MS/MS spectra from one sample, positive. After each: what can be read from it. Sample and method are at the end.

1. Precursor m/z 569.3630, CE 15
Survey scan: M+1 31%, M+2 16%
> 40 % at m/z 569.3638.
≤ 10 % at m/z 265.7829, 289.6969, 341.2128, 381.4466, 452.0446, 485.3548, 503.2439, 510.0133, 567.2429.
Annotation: Ion formula probably C30H58KO5S+. This ion alone may not settle the call. RT = 736 s

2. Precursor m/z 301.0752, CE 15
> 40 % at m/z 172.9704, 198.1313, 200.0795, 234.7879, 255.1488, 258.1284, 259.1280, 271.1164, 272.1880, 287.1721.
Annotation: The ion is C18H15NaOP+. This ion alone may not settle the call. Some main peaks are unassigned, so the spectrum may be mixed. The spectrum may be mixed. RT = 757 s

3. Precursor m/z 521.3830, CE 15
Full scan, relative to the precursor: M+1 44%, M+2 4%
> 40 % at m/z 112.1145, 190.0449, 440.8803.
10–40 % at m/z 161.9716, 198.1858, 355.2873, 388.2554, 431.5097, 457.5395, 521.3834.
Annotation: Ion formula probably C29H54NaO6+. A better scan would help confirm this. Some main peaks are unassigned, so the spectrum may be mixed. RT = 741 s

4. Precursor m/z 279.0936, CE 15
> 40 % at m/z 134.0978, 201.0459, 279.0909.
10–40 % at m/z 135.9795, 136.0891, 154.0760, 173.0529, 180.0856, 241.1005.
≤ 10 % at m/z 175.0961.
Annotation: [M+H]+ of C18H15OP; best candidate, uncertain: Triphenylphosphine oxide, O=P(c1ccccc1)(c1ccccc1)c1ccccc1. The spectrum may be mixed. RT = 762 s

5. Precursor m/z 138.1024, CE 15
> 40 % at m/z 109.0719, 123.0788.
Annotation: Ion C7H12N3+, likely [M+H]+ of C7H11N3; structure open. A better scan would help confirm this. Estimated probability 0.71. The spectrum may be mixed. RT = 754 s.
Possible structures for C7H11N3 [M+H]+ (probability): 2,4,6-triaminotoluene, Cc1c(N)cc(N)cc1N: 0.19; not listed: 0.81

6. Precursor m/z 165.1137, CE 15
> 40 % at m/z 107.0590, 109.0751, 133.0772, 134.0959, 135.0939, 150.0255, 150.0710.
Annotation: Ion formula probably C8H13N4+. A better scan would help confirm this. The spectrum may be mixed. RT = 749 s

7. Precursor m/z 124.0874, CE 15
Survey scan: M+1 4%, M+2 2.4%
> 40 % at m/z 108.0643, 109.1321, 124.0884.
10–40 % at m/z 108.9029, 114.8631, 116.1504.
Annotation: The ion is C6H10N3+. A better scan would help confirm this. Some main peaks are unassigned, so the spectrum may be mixed. RT = 764 s

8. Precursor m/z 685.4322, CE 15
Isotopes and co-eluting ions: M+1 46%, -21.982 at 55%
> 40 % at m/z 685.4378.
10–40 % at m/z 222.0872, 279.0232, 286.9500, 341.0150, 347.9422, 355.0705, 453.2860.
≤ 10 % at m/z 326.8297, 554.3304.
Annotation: Ion formula probably C42H63NaO4P+. This ion alone may not settle the call. RT = 738 s

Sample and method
Instrument: Waters SYNAPT G2-S
